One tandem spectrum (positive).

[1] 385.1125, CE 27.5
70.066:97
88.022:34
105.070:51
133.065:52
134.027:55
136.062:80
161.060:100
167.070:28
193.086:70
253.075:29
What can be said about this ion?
Low-mass fragments fit 105.070 C8H9+, 70.066 C4H8N+. Possible markers: 70.066 (proline immonium).

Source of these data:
Organism listed for the study: Carica papaya
Acquired on: Q Exactive
Data set: Reference metabolome of Carica papaya, several tissues, redundant spectra removed
